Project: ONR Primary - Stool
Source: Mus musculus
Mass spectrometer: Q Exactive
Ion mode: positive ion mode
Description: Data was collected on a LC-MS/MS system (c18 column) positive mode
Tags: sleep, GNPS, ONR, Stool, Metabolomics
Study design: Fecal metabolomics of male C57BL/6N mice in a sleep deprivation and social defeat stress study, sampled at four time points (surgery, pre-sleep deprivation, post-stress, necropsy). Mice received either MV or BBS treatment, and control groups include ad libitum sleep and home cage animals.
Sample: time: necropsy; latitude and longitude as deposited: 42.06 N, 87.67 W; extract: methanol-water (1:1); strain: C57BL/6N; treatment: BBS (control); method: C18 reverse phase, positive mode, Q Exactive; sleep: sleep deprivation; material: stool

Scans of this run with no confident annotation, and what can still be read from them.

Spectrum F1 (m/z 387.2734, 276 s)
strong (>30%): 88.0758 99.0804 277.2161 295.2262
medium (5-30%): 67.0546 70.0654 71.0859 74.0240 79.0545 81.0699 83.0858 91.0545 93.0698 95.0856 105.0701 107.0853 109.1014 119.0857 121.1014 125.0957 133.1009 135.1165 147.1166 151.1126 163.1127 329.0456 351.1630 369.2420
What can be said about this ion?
Small ions: 147.1166 C11H15+, 135.1165 C10H15+, 133.1009 C10H13+, 125.0957 C8H13O+, 121.1014 C9H13+, 119.0857 C9H11+, 109.1014 C8H13+, 107.0853 C8H11+, 105.0701 C8H9+, 99.0804 C6H11O+, 95.0856 C7H11+, 93.0698 C7H9+, 91.0545 C7H7+, 88.0758 C4H10NO+, 83.0858 C6H11+, 81.0699 C6H9+, 79.0545 C6H7+, 74.0240 C2H4NO2+, 71.0859 C5H11+, 70.0654 C4H8N+, 67.0546 C5H7+.

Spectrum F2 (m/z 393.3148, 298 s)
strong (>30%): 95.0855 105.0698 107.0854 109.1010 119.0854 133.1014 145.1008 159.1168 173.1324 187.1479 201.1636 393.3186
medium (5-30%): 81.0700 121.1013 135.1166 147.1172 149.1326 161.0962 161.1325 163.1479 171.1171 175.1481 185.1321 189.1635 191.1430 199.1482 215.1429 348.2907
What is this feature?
Formula candidates: C28H41O+ 0.89. Assuming C28H41O+: peaks explained: 215.1429 C15H19O+, 201.1636 C15H21+, 199.1482 C15H19+, 191.1430 C13H19O+, 189.1635 C14H21+, 187.1479 C14H19+, 185.1321 C14H17+, 175.1481 C13H19+, 173.1324 C13H17+, 171.1171 C13H15+, 163.1479 C12H19+, 161.1325 C12H17+, 161.0962 C11H13O+, 159.1168 C12H15+, 149.1326 C11H17+, 147.1172 C11H15+, 145.1008 C11H13+, 135.1166 C10H15+, 133.1014 C10H13+, 121.1013 C9H13+, 119.0854 C9H11+, 109.1010 C8H13+, 107.0854 C8H11+, 105.0698 C8H9+, 95.0855 C7H11+, 81.0700 C6H9+.

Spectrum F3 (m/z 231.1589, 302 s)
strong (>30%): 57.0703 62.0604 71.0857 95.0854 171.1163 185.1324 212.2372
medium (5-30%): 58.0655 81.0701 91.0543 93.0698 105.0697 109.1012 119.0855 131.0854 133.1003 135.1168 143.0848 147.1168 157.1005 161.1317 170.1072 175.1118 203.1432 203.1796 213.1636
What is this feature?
Best ion formula, uncertain: C12H23O4+. Estimated probability 0.79.
Peaks: 57.0703: C4H9+ loss of C8H14O4 | 71.0857: C5H11+ loss of C7H12O4 | 81.0701: C6H9+ loss of C6H14O4 | 91.0543: C7H7+ loss of C5H16O4 | 93.0698: C7H9+ loss of C5H14O4 | 95.0854: C7H11+ loss of C5H12O4 | 105.0697: C8H9+ loss of C4H14O4 | 109.1012: C8H13+ loss of C4H10O4 | 119.0855: C9H11+ loss of C3H12O4 | 131.0854: C10H11+ loss of C2H12O4 | 133.1003: C10H13+ loss of C2H10O4 | 135.1168: C10H15+ loss of C2H8O4 | 143.0848: C11H11+ loss of CH12O4 | 147.1168: C11H15+ loss of CH8O4

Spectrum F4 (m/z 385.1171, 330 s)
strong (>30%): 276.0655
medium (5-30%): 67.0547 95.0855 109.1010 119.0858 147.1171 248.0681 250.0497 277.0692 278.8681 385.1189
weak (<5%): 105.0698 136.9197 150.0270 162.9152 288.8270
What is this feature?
Ion C23H17N2O4+, likely [M+H]+ of C23H16N2O4; structure open. Estimated probability 0.86.
Candidates for C23H16N2O4 [M+H]+, with the chance of each: O=C1C2=CN(c3ccc(O)cc3)C(=O)c3ccccc3NC2Oc2ccccc21 11% | O=C1c2ccccc2NC(c2coc3ccccc3c2=O)N1c1ccccc1O (in silico) 4% | none of these 85%
Peaks: 67.0547: C5H7+ | 105.0698: C8H9+ | 250.0497: C15H8NO3+ loss of C8H9NO | 276.0655: C17H10NO3+ loss of C6H7NO | 385.1189: precursor

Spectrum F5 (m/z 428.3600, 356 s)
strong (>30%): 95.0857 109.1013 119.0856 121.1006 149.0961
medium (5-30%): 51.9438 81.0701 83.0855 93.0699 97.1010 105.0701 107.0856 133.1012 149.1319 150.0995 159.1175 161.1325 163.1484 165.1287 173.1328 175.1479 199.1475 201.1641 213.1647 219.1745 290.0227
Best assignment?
Composition C29H47O2+; not identified further. The selected precursor is its M+1 isotope peak. Estimated probability 0.94.

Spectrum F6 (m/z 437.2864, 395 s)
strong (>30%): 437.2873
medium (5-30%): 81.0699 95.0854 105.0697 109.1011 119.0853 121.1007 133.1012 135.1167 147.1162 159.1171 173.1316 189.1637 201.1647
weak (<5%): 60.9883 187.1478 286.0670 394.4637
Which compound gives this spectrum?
Small ions: 159.1171 C12H15+, 147.1162 C11H15+, 135.1167 C10H15+, 133.1012 C10H13+, 121.1007 C9H13+, 119.0853 C9H11+, 109.1011 C8H13+, 105.0697 C8H9+, 95.0854 C7H11+, 81.0699 C6H9+. Formula candidates: C23H42NaO6+ 0.14.

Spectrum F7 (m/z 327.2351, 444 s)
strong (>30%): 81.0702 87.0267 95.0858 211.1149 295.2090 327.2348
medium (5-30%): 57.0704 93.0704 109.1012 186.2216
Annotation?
Precursor loses CH4O to 295.2090. Formula candidates: C19H35O2S+ 0.80. Assuming C19H35O2S+: main product ions: 295.2090 C18H31OS+, 211.1149 C12H19OS+, 109.1012 C8H13+, 95.0858 C7H11+, 93.0704 C7H9+, 87.0267 C4H7S+, 81.0702 C6H9+, 57.0704 C4H9+.

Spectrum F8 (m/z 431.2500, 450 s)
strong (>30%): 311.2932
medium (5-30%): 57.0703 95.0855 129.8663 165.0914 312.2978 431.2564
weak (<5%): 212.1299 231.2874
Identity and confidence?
Small ions: 165.0914 C10H13O2+, 95.0855 C7H11+, 57.0703 C4H9+.

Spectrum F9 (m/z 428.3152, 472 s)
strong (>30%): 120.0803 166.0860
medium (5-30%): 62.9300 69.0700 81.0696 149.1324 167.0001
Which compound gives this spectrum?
A weak lead: FA 18:2 amide of phenylalanine, C27H41NO3, [M+H]+. Estimated probability 0.66.
Peaks: 69.0700: C5H9+ | 81.0696: C6H9+ | 120.0803: C8H10N+ | 149.1324: C11H17+ | 166.0860: C9H12NO2+

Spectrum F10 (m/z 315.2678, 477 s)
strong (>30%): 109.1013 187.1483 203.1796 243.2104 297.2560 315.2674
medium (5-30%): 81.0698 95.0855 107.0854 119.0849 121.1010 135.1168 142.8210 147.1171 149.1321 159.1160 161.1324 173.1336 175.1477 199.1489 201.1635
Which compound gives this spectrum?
Composition C22H35O+; not identified further. Estimated probability 1.00.
Peaks: 81.0698: C6H9+ | 95.0855: C7H11+ | 107.0854: C8H11+ | 109.1013: C8H13+ | 119.0849: C9H11+ loss of C13H24O | 121.1010: C9H13+ loss of C13H22O | 135.1168: C10H15+ loss of C12H20O | 147.1171: C11H15+ loss of C11H20O | 149.1321: C11H17+ loss of C11H18O | 159.1160: C12H15+ loss of C10H20O | 161.1324: C12H17+ loss of C10H18O | 175.1477: C13H19+ loss of C9H16O | 187.1483: C14H19+ loss of C8H16O | 199.1489: C15H19+ loss of C7H16O | 201.1635: C15H21+ loss of C7H14O | 203.1796: C15H23+ loss of C7H12O | 243.2104: C18H27+ loss of C4H8O | 315.2674: precursor

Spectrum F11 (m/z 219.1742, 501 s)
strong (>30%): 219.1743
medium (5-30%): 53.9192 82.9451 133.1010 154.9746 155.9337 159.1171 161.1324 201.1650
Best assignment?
Composition C15H23O+; not identified further.

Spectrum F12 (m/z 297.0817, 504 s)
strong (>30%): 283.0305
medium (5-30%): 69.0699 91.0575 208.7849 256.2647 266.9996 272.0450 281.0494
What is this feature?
Likely iron adduct ion: FeC10H25O4S+. Estimated probability 0.68.

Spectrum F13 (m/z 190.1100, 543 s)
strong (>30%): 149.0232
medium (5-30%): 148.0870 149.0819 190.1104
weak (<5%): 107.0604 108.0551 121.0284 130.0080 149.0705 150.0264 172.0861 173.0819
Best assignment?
Small ions: 149.0819 C7H9N4+, 148.0870 C8H10N3+.

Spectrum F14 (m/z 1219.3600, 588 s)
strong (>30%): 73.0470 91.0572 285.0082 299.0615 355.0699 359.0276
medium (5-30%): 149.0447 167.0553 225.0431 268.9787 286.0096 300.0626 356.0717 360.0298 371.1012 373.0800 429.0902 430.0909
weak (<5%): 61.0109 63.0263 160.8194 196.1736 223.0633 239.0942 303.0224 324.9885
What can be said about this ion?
Likely siloxane background ion. Estimated probability 0.95.
